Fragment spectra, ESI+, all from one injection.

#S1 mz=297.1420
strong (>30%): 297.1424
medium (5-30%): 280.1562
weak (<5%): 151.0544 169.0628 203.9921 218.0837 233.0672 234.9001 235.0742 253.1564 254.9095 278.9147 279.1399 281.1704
The ion is C12H22N2NaO5+. Another ion of the same compound would help confirm this. Retention time: 118 s.

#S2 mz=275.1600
strong (>30%): 111.0799 [C7H11O+] 257.1513 [C12H21N2O4+ (H2O lost)]
medium (5-30%): 112.0823 129.0670 [C5H9N2O2+] 130.0507 [C5H8NO3+] 147.0778 [C5H11N2O3+] 234.9476 252.9662 258.1552 273.1731 275.1602 [C12H23N2O5+ (precursor)]
weak (<5%): 129.1180 240.9353 250.9441
Tentatively N(2)-(3-hydroxy-3-methylhexanoyl)-glutamine, CCCC(C)(O)CC(=O)NC(CCC(N)=O)C(=O)O (C12H22N2O5, [M+H]+). Confidence 0.56. Retention time: 119 s.
Structure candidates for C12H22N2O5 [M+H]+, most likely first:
  N(2)-(3-hydroxy-3-methylhexanoyl)-glutamine, CCCC(C)(O)CC(=O)NC(CCC(N)=O)C(=O)O 0.56
  none of these 0.44

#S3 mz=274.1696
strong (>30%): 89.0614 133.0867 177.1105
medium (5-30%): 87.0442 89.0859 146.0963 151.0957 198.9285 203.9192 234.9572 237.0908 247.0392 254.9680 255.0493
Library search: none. No formula scored well. Fragments with one fitting formula: 89.0614 C4H9O2+. Possible markers: 89.0614 (polyethylene glycol unit). Retention time: 173 s.

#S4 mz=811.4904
strong (>30%): 133.0843 [C6H13O3+ (piece *CCOCCOCCO)] 811.4874 [C36H75O19+ (precursor)]
medium (5-30%): 89.0609 [C4H9O2+ (piece *CCOCCO)] 151.0406 [C8H7O3+] 177.1137 [C8H17O4+ (piece *CCOCCOCCOCCO)] 178.1155 239.1468 [C10H23O6+ (piece *OCCOCCOCCOCCOCCO)] 371.2174 441.2660 485.3104 529.3218 [C24H49O12+ (piece *CCOCCOCCOCCOCCOCCOCCOCCOCCOCCOCCOCCO)] 635.9588 767.4719 [C34H71O18+ (C2H4O lost)]
weak (<5%): 353.2113 [C23H29O3+]
Likely OCCOCCOCCOCCOCCOCCOCCOCCOCCOCCOCCOCCOCCOCCOCCOCCOCCOCCO (C36H74O19, [M+H]+). Confidence 0.71. Retention time: 197 s.
Structure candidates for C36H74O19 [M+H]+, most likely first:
  OCCOCCOCCOCCOCCOCCOCCOCCOCCOCCOCCOCCOCCOCCOCCOCCOCCOCCO 0.71
  none of these 0.29

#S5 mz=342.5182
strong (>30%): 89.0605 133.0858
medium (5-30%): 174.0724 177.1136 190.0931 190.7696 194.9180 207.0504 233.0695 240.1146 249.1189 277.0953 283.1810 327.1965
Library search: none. No formula scored well. Fragments with one fitting formula: 89.0605 C4H9O2+. Possible markers: 89.0605 (polyethylene glycol unit). Retention time: 208 s.

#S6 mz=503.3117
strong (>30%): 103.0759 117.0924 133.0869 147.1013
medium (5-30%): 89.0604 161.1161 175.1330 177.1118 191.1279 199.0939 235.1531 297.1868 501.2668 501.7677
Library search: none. Ranked ion formulas (unconfirmed): C28H43N2O6+ (score 0.15, explains 79%). Fragments with one fitting formula: 89.0604 C4H9O2+. Retention time: 268 s.

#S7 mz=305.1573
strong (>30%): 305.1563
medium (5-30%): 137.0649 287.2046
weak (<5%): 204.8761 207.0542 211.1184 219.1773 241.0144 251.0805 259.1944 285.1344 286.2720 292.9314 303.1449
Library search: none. No formula scored well. Retention time: 301 s.

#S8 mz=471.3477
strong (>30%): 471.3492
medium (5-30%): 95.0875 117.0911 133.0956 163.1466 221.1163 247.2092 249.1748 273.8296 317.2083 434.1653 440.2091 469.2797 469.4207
Ion formula probably C30H47O4+. Retention time: 373 s.

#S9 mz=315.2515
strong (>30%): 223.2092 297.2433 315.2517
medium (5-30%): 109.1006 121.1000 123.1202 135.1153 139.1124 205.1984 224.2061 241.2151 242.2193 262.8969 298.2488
The ion is C18H35O4+. This scan alone may not settle the call. Retention time: 381 s.

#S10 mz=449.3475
strong (>30%): 255.2312 [C16H31O2+]
medium (5-30%): 256.2361 369.2991 [C22H41O4+ (C2H8O3 lost)] 370.2958
weak (<5%): 154.0603 253.1760 256.2730 339.2639 361.0377 371.2956 387.3236 399.8614 418.7366 449.3449 [C24H49O7+ (precursor)]
Ion formula probably C24H49O7+. Another ion of the same compound would help confirm this. Confidence 0.88. Retention time: 420 s.

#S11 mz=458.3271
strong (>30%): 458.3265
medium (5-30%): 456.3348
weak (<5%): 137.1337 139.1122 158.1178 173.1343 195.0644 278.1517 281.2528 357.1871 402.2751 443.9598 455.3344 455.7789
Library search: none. No formula scored well. Fragments with one fitting formula: 137.1337 C10H17+. Retention time: 422 s.

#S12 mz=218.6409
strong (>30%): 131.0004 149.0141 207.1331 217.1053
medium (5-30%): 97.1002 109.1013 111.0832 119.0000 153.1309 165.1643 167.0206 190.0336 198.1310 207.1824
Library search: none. No formula scored well. Retention time: 441 s.

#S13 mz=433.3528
strong (>30%): 283.2630 [C18H35O2+] 284.2663
medium (5-30%): 123.1183 [C9H15+] 166.9693 195.1184 240.1436 311.2985 [C20H39O2+] 313.8690 354.3239 368.8827 386.8798 398.1468 413.7638 431.2199
Tentatively 2-[2-[2-(2-hydroxyethoxy)ethoxy]ethoxy]ethyl hexadecanoate, CCCCCCCCCCCCCCCC(=O)OCCOCCOCCOCCO or a related isomer (C24H48O6, [M+H]+). Confidence 0.66. Retention time: 460 s.
Structure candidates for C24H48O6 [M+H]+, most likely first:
  2-[2-[2-(2-hydroxyethoxy)ethoxy]ethoxy]ethyl hexadecanoate, CCCCCCCCCCCCCCCC(=O)OCCOCCOCCOCCO 0.66
  none of these 0.34

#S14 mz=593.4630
strong (>30%): 311.2923 [C20H39O2+] 312.2962
medium (5-30%): 121.0995 [C9H13+] 127.0788 161.8495 199.9947 310.2803 311.3676 [C22H47+] 335.1881 339.9162 341.2440 364.8694 590.3734 593.4603 [C32H65O9+ (precursor)]
Tentatively CCCCCCCCCCCCCCCCCC(=O)OCCOCCOCCOCCOCCOCCOCCO or a related isomer (C32H64O9, [M+H]+). This scan alone may not settle the call. Confidence 0.62. Retention time: 489 s.
Structure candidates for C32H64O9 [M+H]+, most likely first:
  CCCCCCCCCCCCCCCCCC(=O)OCCOCCOCCOCCOCCOCCOCCO 0.62
  none of these 0.38

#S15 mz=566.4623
strong (>30%): 311.2941 [C20H39O2+]
medium (5-30%): 251.1460 312.2974 549.4394 [C30H61O8+ (NH3 lost)] 550.4454 566.4636 [C30H64NO8+ (precursor)]
weak (<5%): 89.0620 95.0866 [C7H11+] 133.0892 145.1258 309.2786 [C20H37O2+] 311.1332 313.3039 563.9154
Tentatively CCCCCCCCCCCCCCCCCC(=O)OCCOCCOCCOCCOCCOCCO or a related isomer (C30H60O8, [M+NH4]+). Likely class: Fatty Acyls. Confidence 0.69. Retention time: 489 s.
Structure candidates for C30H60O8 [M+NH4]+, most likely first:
  CCCCCCCCCCCCCCCCCC(=O)OCCOCCOCCOCCOCCOCCO 0.69
  none of these 0.31

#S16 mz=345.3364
strong (>30%): 93.0557 [C3H9O3+]
medium (5-30%): 75.0440 [C3H7O2+] 113.1325 [C8H17+] 162.9096 300.1755 319.8651 327.1998 327.2843
Ion formula probably C21H45O3+. This scan alone may not settle the call. Confidence 0.78. Retention time: 492 s.

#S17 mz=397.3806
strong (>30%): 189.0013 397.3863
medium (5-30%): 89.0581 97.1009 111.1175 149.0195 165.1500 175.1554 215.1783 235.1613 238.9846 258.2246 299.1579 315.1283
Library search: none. No formula scored well. Fragments with one fitting formula: 111.1175 C8H15+, 97.1009 C7H13+, 89.0581 C4H9O2+. Possible markers: 89.0581 (polyethylene glycol unit). Retention time: 500 s.

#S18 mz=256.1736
strong (>30%): 239.1488 [C10H23O6+ (NH3 lost)]
medium (5-30%): 201.1081 212.2467
weak (<5%): 140.9448
Likely pentaethylene glycol, OCCOCCOCCOCCOCCO (C10H22O6, [M+NH4]+). This scan alone may not settle the call. Confidence 0.77. Retention time: 592 s.
Structure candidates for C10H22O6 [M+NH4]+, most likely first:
  pentaethylene glycol, OCCOCCOCCOCCOCCO 0.77
  none of these 0.23

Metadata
Organism: Homo sapiens
MS platform: maXis
This injection: extract: ethanol-water 1:1; clinical group: healthy; material: facial skin swab; method: C18 reverse phase, ESI positive, maXis
Project: Shiseido skin samples
Keywords: skin, beauty products
